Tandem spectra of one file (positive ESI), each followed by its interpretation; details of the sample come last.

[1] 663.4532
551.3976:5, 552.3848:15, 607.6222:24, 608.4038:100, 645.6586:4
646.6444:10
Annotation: Composition C42H64O4P+; not identified further. This scan alone may not settle the call. tR 33.6 min.

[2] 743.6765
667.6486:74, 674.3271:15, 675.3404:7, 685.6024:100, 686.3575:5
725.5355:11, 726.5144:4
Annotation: Tentative composition C49H88N2NaO+. This scan alone may not settle the call. tR 33.6 min.

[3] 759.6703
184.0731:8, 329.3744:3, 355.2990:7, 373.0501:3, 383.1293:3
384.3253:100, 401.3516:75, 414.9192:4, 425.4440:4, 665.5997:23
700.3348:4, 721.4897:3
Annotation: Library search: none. Ranked ion formulas (unconfirmed): C44H92N2O5P+, score 0.30. tR 33.4 min.

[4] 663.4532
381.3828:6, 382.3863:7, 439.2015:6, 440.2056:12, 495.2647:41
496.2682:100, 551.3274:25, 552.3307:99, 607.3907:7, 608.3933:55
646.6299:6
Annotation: Composition C42H64O4P+; not identified further. Much of the strong signal is not assigned to this ion. tR 33.6 min.

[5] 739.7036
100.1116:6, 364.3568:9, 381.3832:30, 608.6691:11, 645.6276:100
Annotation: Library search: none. Ranked ion formulas (unconfirmed): C49H91N2O2+, score 0.74. If C49H91N2O2+: main product ions: 645.6276 C42H81N2O2+, 608.6691 C41H86NO+, 381.3832 C24H49N2O+, 364.3568 C24H46NO+, 100.1116 C6H14N+. tR 33.6 min.

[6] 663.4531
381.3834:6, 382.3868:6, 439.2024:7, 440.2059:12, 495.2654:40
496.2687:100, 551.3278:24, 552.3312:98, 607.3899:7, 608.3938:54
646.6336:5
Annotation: Composition C42H64O4P+; not identified further. tR 33.5 min.

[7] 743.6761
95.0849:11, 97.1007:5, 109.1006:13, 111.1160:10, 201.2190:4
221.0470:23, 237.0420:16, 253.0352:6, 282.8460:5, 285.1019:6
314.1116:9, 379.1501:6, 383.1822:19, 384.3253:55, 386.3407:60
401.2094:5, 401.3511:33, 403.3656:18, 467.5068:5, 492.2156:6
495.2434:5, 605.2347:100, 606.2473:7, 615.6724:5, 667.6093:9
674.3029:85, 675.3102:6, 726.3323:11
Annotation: Tentative composition C49H88N2NaO+. This scan alone may not settle the call. tR 33.4 min.

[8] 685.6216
105.0694:8 (C8H9+), 131.0852:3, 355.2988:8 (C25H39O+), 384.3255:67 (C26H42NO+), 386.3407:100 (C26H44NO+)
401.3518:14 (C26H45N2O+), 403.3672:12 (C26H47N2O+), 667.6428:3
Annotation: Tentative composition C44H81N2O3+. (p = 0.67). tR 33.4 min.
Ranked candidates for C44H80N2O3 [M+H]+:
  CCCCCCCCCCCCCCCCCC(=O)NCc1cccc(CNC(=O)CCCCCCCCCCC(O)CCCCCC)c1: 15%
  CCCCCCCCCCCCCCCCCC(=O)NCc1ccc(CNC(=O)CCCCCCCCCCC(O)CCCCCC)cc1 (in silico): 4%
  other: 81%

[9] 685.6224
105.0695:7 (C8H9+), 131.0853:3, 355.2990:7 (C25H39O+), 384.3258:64 (C26H42NO+), 386.3410:100 (C26H44NO+)
401.3520:15 (C26H45N2O+), 403.3673:12 (C26H47N2O+), 667.6407:3
Annotation: Tentative composition C44H81N2O3+. (p = 0.67). tR 33.6 min.
Ranked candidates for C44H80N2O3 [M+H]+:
  CCCCCCCCCCCCCCCCCC(=O)NCc1cccc(CNC(=O)CCCCCCCCCCC(O)CCCCCC)c1: 15%
  CCCCCCCCCCCCCCCCCC(=O)NCc1ccc(CNC(=O)CCCCCCCCCCC(O)CCCCCC)cc1 (in silico): 4%
  other: 81%

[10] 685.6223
105.0694:7 (C8H9+), 131.0852:3, 355.2988:8 (C25H39O+), 384.3255:65 (C26H42NO+), 386.3408:100 (C26H44NO+)
401.3518:14 (C26H45N2O+), 403.3669:12 (C26H47N2O+), 667.6437:3
Annotation: Tentative composition C44H81N2O3+. (p = 0.67). tR 33.5 min.
Ranked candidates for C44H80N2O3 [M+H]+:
  CCCCCCCCCCCCCCCCCC(=O)NCc1cccc(CNC(=O)CCCCCCCCCCC(O)CCCCCC)c1: 15%
  CCCCCCCCCCCCCCCCCC(=O)NCc1ccc(CNC(=O)CCCCCCCCCCC(O)CCCCCC)cc1 (in silico): 4%
  other: 81%

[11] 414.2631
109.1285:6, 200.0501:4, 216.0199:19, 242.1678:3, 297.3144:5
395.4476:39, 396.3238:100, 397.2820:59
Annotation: Composition C25H36NO4+; not identified further. This scan alone may not settle the call. Much of the strong signal is not assigned to this ion. tR 33.7 min.

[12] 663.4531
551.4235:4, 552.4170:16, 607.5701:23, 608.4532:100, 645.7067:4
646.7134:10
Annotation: Composition C42H64O4P+; not identified further. This scan alone may not settle the call. Much of the strong signal is not assigned to this ion. tR 33.5 min.

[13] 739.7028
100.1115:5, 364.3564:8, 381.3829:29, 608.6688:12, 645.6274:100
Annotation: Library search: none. Ranked ion formulas (unconfirmed): C49H91N2O2+, score 0.59. If C49H91N2O2+: peaks explained: 645.6274 C42H81N2O2+, 608.6688 C41H86NO+, 381.3829 C24H49N2O+, 364.3564 C24H46NO+, 100.1115 C6H14N+. tR 33.5 min.

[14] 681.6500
100.1116:13 (C6H14N+), 364.3568:21 (C24H46NO+), 381.3832:81 (C24H49N2O+), 645.6279:100 (C42H81N2O2+)
Annotation: [M+H]+ of C42H84N2O4; a weak lead is CCCCCCC(O)CCCCCCCCCCC(=O)NCCCCCCNC(=O)CCCCCCCCCCC(O)CCCCCC or something close to it. Likely class: Fatty Acyls. (p = 0.58). tR 33.6 min.
Ranked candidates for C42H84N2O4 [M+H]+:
  CCCCCCC(O)CCCCCCCCCCC(=O)NCCCCCCNC(=O)CCCCCCCCCCC(O)CCCCCC: 58%
  other: 42%

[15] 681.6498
100.1116:13 (C6H14N+), 364.3569:20 (C24H46NO+), 381.3833:83 (C24H49N2O+), 645.6281:100 (C42H81N2O2+)
Annotation: [M+H]+ of C42H84N2O4; a weak lead is CCCCCCC(O)CCCCCCCCCCC(=O)NCCCCCCNC(=O)CCCCCCCCCCC(O)CCCCCC or something close to it. Likely class: Fatty Acyls. (p = 0.58). tR 33.5 min.
Ranked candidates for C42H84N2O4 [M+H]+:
  CCCCCCC(O)CCCCCCCCCCC(=O)NCCCCCCNC(=O)CCCCCCCCCCC(O)CCCCCC: 58%
  other: 42%

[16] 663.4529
551.4500:4, 552.4157:14, 607.4326:17, 608.4331:100 (C39H61O3P+•), 609.2526:3
645.6823:3, 646.6819:10
Annotation: Likely Tris(2,4-di-tert-butylphenyl)phosphate, CC(C)(C)c1ccc(OP(=O)(Oc2ccc(C(C)(C)C)cc2C(C)(C)C)Oc2ccc(C(C)(C)C)cc2C(C)(C)C)c(C(C)(C)C)c1 (C42H63O4P, [M+H]+). Likely class: Organic phosphoric acids and derivatives. This scan alone may not settle the call. (p = 0.77). tR 33.3 min.
Ranked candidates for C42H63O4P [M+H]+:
  Tris(2,4-di-tert-butylphenyl)phosphate, CC(C)(C)c1ccc(OP(=O)(Oc2ccc(C(C)(C)C)cc2C(C)(C)C)Oc2ccc(C(C)(C)C)cc2C(C)(C)C)c(C(C)(C)C)c1: 77%
  other: 23%

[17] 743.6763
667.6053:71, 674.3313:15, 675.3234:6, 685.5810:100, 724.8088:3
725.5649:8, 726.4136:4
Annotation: Composition C49H88N2NaO+; not identified further. This scan alone may not settle the call. Much of the strong signal is not assigned to this ion. tR 33.3 min.

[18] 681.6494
100.1116:13 (C6H14N+), 364.3569:21 (C24H46NO+), 381.3832:82 (C24H49N2O+), 645.6279:100 (C42H81N2O2+)
Annotation: [M+H]+ of C42H84N2O4; a weak lead is CCCCCCC(O)CCCCCCCCCCC(=O)NCCCCCCNC(=O)CCCCCCCCCCC(O)CCCCCC or something close to it. Likely class: Fatty Acyls. (p = 0.58). tR 33.4 min.
Ranked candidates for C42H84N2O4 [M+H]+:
  CCCCCCC(O)CCCCCCCCCCC(=O)NCCCCCCNC(=O)CCCCCCCCCCC(O)CCCCCC: 58%
  other: 42%

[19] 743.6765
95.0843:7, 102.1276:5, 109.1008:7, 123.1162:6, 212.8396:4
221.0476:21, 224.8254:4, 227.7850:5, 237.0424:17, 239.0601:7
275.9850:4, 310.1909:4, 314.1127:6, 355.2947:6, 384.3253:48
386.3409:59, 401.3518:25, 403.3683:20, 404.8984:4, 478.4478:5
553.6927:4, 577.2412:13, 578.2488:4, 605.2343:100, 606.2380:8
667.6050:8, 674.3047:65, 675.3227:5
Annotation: Tentative composition C49H88N2NaO+. This scan alone may not settle the call. tR 33.6 min.

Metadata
Source given for the study: soil microbial community
Mass spectrometer: LTQ Orbitrap Velos Pro
Run details: material: arid grassland soil; method: LC-MS/MS positive mode, reversed-phase lipidomics; treatment: dry soil, no rewetting; time: 0 min after wet-up
Project: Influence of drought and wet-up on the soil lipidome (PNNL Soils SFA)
